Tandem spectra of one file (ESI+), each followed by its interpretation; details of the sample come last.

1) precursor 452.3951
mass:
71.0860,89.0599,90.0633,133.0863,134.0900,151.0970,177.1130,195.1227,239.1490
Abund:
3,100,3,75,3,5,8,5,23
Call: [M+NH4]+ of C24H50O6; probably CCCCCCCCCCCCCCOCCOCCOCCOCCOCCO or a near isomer. (p = 0.74). RT = 7.1 min.
Candidates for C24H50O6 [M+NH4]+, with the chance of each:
- 74% CCCCCCCCCCCCCCOCCOCCOCCOCCOCCO
- 26% none of these
Peaks:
- 151.0970: C6H15O4+
- 195.1227: C8H19O5+
- 239.1490: C10H23O6+

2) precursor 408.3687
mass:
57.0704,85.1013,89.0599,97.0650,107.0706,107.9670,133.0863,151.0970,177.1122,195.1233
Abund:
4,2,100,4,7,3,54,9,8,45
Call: Tentatively 2-[2-[2-(2-tetradecoxyethoxy)ethoxy]ethoxy]ethanol, CCCCCCCCCCCCCCOCCOCCOCCOCCO or a related isomer (C22H46O5, [M+NH4]+). (p = 0.64). RT = 7.1 min.
Candidates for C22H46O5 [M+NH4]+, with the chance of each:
- 64% 2-[2-[2-(2-tetradecoxyethoxy)ethoxy]ethoxy]ethanol, CCCCCCCCCCCCCCOCCOCCOCCOCCO
- 36% none of these
Peaks:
- 107.0706: C4H11O3+
- 151.0970: C6H15O4+
- 195.1233: C8H19O5+

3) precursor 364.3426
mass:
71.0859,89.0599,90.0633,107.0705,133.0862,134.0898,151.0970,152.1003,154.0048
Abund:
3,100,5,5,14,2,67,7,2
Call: Tentatively 2-[2-(2-tetradecoxyethoxy)ethoxy]ethanol, CCCCCCCCCCCCCCOCCOCCOCCO or a related isomer (C20H42O4, [M+NH4]+). (p = 0.59). RT = 7.1 min.
Candidates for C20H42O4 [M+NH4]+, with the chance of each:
- 59% 2-[2-(2-tetradecoxyethoxy)ethoxy]ethanol, CCCCCCCCCCCCCCOCCOCCOCCO
- 41% none of these
Peaks:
- 107.0705: C4H11O3+
- 151.0970: C6H15O4+

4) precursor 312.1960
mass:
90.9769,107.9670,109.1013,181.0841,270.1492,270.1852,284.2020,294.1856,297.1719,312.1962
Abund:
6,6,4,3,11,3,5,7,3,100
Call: C20H26NO2+; most likely C20H25NO2 as [M+H]+. No structure assigned. (p = 0.86). RT = 7.1 min.
Candidates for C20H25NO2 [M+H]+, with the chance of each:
- 13% CN(C)c1ccc(C=C2C(=O)C3CCC(C)(C2=O)C3(C)C)cc1
- 11% CC1=CC(=O)C(C(C)C)=CC1=Nc1cc(C(C)C)c(O)cc1C
- 76% none of these
Peaks:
- 109.1013: C8H13+
- 270.1492: C17H20NO2+ (C3H6 lost)
- 270.1852: C18H24NO+ (C2H2O lost)
- 284.2020: C19H26NO+ (CO lost)
- 294.1856: C20H24NO+ (H2O lost)
- 312.1962: precursor

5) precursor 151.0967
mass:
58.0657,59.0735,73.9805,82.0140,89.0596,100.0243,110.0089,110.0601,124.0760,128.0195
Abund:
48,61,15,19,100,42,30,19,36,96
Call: [M+H]+ of C6H14O4, probably Triethylene glycol, OCCOCCOCCO. Much of the strong signal is not assigned to this ion. RT = 7.1 min

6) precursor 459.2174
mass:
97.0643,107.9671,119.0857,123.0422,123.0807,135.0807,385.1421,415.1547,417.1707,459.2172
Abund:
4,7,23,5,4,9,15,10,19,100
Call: Neutral losses: C3H6 to 417.1707. By mass alone: 135.0807 C9H11O+, 123.0807 C8H11O+, 119.0857 C9H11+. RT = 7.3 min

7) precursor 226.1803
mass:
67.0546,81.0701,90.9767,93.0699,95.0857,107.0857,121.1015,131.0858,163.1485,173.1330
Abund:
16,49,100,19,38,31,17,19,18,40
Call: Ion formula C13H24NO2+; adduct and structure open. (p = 1.00). RT = 7.4 min.
Peaks:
- 67.0546: C5H7+ (C8H17NO2 lost)
- 81.0701: C6H9+ (C7H15NO2 lost)
- 93.0699: C7H9+ (C6H15NO2 lost)
- 95.0857: C7H11+ (C6H13NO2 lost)
- 107.0857: C8H11+ (C5H13NO2 lost)
- 121.1015: C9H13+ (C4H11NO2 lost)
- 131.0858: C10H11+ (C3H13NO2 lost)
- 163.1485: C12H19+ (CH5NO2 lost)
- 173.1330: C13H17+ (2 H2O + NH3 lost)

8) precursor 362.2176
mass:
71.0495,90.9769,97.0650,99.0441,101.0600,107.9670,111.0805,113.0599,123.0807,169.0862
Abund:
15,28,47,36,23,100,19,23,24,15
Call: Ion formula probably C17H32NO7+. (p = 0.67). RT = 7.5 min.
Peaks:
- 71.0495: C4H7O+
- 97.0650: C6H9O+
- 99.0441: C5H7O2+
- 101.0600: C5H9O2+
- 111.0805: C7H11O+
- 113.0599: C6H9O2+
- 123.0807: C8H11O+
- 169.0862: C9H13O3+ (C8H19NO4 lost)

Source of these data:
Sample origin: Homo sapiens
Acquired on: Q Exactive
Preparation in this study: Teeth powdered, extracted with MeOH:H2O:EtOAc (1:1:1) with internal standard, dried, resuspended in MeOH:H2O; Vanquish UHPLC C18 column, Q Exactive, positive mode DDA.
Sample metadata: material: tooth crown (enamel and dentin); method: C18 LC-MS/MS positive mode DDA, Q Exactive; treatment: hydrogen peroxide bleaching
Project: phase 3 300 human teeth samples
MassIVE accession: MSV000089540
